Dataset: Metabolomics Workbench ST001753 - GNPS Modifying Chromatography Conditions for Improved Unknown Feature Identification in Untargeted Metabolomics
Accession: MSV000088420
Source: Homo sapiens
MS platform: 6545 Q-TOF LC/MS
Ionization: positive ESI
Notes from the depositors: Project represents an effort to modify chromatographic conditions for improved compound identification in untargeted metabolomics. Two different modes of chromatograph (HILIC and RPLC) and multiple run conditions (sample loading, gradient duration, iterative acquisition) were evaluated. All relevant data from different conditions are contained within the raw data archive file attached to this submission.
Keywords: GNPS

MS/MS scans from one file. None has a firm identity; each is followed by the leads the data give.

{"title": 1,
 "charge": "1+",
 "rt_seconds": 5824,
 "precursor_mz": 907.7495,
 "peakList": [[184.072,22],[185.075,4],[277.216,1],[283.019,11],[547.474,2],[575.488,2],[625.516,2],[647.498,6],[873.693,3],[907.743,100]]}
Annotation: Unknown.

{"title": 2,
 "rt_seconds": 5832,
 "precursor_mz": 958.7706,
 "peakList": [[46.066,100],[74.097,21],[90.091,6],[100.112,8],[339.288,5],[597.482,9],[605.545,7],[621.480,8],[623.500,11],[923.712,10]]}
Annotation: Fragments with one fitting formula: 100.112 C6H14N+, 90.091 C4H12NO+, 74.097 C4H12N+.

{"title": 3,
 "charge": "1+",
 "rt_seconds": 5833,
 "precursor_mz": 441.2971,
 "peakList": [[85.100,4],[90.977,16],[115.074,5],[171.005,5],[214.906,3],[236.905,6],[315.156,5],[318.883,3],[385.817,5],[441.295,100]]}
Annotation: The ion is C26H42NaO4+. This ion alone may not settle the call.

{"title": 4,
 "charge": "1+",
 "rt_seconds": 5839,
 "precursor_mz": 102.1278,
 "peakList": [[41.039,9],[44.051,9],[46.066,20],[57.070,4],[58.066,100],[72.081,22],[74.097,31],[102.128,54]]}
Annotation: [M+H]+ of C6H15N, probably Triethylamine, CCN(CC)CC. Class: Organonitrogen compounds. Confidence 0.80.
Structure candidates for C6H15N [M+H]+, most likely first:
  80% Triethylamine, CCN(CC)CC
  20% none of these
Peaks:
  41.039 = C3H5+
  46.066 = C2H8N+
  57.070 = C4H9+
  58.066 = C3H8N+
  72.081 = C4H10N+
  74.097 = C4H12N+
  102.128 = C6H16N+ precursor

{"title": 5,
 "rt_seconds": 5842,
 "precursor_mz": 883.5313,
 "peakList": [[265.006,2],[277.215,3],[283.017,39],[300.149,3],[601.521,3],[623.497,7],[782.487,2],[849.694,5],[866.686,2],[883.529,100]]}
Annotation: Ion formula probably C45H81NaO13P+.

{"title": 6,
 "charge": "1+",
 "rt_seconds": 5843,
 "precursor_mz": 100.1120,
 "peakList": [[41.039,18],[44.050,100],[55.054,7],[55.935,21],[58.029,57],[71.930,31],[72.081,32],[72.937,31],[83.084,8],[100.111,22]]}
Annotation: Ion formula probably C6H14N+. The call may need more than this one scan. Confidence 0.84.
Structure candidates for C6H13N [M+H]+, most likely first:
  9% CC1CCCCN1
  5% Cyclohexylamine, NC1CCCCC1
  86% none of these
Peaks:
  41.039 = C3H5+
  44.050 = C2H6N+
  55.054 = C4H7+
  72.081 = C4H10N+

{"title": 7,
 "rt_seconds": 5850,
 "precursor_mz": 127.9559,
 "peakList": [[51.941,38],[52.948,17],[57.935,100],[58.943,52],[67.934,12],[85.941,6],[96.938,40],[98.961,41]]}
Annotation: Likely inorganic or metal-containing ion. Confidence 0.80.

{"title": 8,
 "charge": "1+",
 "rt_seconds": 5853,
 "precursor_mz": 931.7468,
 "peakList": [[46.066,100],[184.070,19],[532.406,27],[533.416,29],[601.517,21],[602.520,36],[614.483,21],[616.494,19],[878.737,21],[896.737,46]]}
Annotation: Likely the lipid PS O-46:2 (C52H100NO9P, [M+NH4]+). Confidence 0.75.
Peaks:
  46.066 = C2H8N+

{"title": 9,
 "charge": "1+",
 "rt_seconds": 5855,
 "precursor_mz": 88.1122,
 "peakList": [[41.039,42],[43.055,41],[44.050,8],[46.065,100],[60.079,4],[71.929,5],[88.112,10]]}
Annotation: C5H14N+; most likely C5H13N as [M+H]+. No structure assigned. Class: Organonitrogen compounds. Confidence 0.89.
Structure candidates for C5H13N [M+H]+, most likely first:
  16% N-ethylpropan-1-amine, CCCNCC
  8% N,N-dimethylpropan-1-amine, CCCN(C)C
  4% N-ethylpropan-2-amine, CCNC(C)C
  3% methanidyl-methyl-propan-2-ylazanium, [CH2-][NH+](C)C(C)C
  69% none of these
Peaks:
  41.039 = C3H5+
  43.055 = C3H7+
  44.050 = C2H6N+
  46.065 = C2H8N+
  88.112 = C5H14N+ precursor

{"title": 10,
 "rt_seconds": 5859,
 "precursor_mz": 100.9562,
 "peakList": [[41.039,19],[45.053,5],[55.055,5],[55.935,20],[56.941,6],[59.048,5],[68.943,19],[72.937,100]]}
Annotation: Likely inorganic or metal-containing ion. Confidence 0.80.

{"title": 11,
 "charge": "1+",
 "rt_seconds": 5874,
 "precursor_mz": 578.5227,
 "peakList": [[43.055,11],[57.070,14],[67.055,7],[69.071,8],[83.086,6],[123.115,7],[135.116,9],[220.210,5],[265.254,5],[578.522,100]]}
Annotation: Fragments with one fitting formula: 67.055 C5H7+.

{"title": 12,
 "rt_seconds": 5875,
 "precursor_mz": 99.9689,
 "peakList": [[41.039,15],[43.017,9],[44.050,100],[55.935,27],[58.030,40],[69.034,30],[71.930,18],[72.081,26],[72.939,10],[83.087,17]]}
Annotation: Unknown.

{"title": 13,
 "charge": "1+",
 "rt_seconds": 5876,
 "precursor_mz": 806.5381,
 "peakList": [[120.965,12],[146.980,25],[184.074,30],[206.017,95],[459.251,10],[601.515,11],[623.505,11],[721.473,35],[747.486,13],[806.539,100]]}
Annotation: No annotation.

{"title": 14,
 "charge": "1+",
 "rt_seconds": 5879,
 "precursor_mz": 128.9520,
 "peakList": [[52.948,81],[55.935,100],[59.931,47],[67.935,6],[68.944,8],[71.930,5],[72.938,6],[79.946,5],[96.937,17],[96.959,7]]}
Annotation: Likely inorganic or metal-containing ion. Confidence 0.80.

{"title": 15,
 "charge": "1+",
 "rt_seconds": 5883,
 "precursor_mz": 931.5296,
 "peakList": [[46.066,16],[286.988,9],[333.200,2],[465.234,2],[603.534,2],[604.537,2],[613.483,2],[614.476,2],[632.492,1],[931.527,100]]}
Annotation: Not annotated.

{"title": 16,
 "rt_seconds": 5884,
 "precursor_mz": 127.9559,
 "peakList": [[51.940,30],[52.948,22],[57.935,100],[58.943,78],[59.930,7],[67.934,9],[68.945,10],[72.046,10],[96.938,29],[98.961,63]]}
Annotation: Likely inorganic or metal-containing ion. Confidence 0.80.

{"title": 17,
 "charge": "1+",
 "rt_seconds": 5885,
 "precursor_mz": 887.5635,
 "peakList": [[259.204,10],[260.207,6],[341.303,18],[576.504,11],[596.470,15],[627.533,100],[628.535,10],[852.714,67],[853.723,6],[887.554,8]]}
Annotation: C47H84O13P+; most likely C47H83O13P as [M+H]+. No structure assigned. Class: Glycerophospholipids. Confidence 0.78.
Peaks:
  259.204 = C18H27O+
  341.303 = C21H41O3+
  627.533 = C41H71O4+
  887.554 = C47H84O13P+ precursor

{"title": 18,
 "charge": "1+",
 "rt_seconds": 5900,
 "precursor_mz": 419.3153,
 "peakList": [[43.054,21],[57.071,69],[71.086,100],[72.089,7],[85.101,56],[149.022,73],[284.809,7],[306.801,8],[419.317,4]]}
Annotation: Ion formula probably C26H43O4+. The call may need more than this one scan. Confidence 0.78.
Peaks:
  43.054 = C3H7+
  57.071 = C4H9+
  71.086 = C5H11+
  85.101 = C6H13+
  149.022 = C8H5O3+
  419.317 = C26H43O4+ precursor

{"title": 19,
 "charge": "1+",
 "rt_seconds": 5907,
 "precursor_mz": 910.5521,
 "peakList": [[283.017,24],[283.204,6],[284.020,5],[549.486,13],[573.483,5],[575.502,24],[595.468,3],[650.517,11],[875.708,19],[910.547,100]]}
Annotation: No annotation.

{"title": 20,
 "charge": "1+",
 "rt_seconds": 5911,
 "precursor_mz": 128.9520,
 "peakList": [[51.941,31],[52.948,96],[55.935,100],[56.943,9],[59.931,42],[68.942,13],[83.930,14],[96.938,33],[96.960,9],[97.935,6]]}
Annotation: Likely inorganic or metal-containing ion. Confidence 0.80.

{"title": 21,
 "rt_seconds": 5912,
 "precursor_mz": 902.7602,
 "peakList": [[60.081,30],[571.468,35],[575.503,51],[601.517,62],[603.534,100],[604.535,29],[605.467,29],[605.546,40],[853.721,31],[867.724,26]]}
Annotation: Fragments with one fitting formula: 60.081 C3H10N+.

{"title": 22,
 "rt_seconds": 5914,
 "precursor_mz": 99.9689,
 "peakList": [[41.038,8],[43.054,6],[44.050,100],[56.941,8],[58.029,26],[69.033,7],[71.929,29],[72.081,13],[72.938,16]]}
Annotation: Not annotated.

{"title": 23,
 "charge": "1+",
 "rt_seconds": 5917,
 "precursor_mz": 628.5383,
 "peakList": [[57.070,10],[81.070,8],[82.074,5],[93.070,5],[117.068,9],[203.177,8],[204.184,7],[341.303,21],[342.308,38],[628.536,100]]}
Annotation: Fragments with one fitting formula: 93.070 C7H9+, 81.070 C6H9+, 57.070 C4H9+.

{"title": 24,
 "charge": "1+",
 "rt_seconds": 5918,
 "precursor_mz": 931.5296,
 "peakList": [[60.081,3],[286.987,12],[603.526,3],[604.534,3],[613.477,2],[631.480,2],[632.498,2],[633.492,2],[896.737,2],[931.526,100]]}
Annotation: Fragments with one fitting formula: 60.081 C3H10N+.

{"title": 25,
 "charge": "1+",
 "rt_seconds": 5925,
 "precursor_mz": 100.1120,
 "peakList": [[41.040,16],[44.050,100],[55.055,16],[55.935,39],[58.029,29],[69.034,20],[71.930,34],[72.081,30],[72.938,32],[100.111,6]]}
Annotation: C6H14N+; most likely C6H13N as [M+H]+. No structure assigned.

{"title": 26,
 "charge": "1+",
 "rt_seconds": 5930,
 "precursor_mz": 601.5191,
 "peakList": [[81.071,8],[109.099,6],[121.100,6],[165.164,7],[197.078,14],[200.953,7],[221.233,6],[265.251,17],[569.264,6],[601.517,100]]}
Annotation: Ion formula probably C39H69O4+. A better scan would help confirm this.

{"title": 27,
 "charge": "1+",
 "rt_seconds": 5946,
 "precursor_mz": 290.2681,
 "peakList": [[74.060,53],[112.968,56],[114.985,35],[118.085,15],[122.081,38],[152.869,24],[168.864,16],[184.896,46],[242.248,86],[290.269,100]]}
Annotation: Ion formula probably C16H36NO3+.

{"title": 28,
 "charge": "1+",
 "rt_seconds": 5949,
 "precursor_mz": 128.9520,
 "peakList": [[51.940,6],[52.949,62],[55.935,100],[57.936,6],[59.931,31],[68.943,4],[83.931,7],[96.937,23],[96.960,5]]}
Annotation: Likely inorganic or metal-containing ion. Confidence 0.80.

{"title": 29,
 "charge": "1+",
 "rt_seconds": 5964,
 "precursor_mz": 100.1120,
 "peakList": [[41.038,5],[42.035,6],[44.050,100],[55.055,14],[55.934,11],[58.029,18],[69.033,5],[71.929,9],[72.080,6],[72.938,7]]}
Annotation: Ion formula probably C6H14N+. The call may need more than this one scan. Confidence 0.84.
Structure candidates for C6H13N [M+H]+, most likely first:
  9% CC1CCCCN1
  5% Cyclohexylamine, NC1CCCCC1
  86% none of these
Peaks:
  41.038 = C3H5+
  44.050 = C2H6N+
  72.080 = C4H10N+

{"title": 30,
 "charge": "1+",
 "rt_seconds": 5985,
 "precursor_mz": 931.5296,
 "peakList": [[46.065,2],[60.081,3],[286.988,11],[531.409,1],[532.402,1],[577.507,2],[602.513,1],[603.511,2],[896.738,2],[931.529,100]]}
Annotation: Fragments with one fitting formula: 60.081 C3H10N+, 46.065 C2H8N+.

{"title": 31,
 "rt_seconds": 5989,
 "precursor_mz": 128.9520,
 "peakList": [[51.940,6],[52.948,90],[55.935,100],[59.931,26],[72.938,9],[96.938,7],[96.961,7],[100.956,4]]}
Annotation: Likely inorganic or metal-containing ion. Confidence 0.80.

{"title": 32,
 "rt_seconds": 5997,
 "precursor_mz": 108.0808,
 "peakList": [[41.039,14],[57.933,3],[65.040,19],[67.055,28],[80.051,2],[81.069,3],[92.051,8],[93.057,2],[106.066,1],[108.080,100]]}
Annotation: Ion formula probably C7H10N+. The call may need more than this one scan. Confidence 0.84.
Peaks:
  41.039 = C3H5+
  67.055 = C5H7+
  108.080 = C7H10N+ precursor

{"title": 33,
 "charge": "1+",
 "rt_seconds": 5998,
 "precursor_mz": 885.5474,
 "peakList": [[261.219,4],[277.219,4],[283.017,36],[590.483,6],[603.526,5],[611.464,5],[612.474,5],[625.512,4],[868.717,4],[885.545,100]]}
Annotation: Ion formula probably C45H83NaO13P+.

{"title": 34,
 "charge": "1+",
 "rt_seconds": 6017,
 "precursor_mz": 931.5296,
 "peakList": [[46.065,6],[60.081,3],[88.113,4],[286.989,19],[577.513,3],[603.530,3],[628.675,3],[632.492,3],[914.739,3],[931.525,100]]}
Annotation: Fragments with one fitting formula: 46.065 C2H8N+.
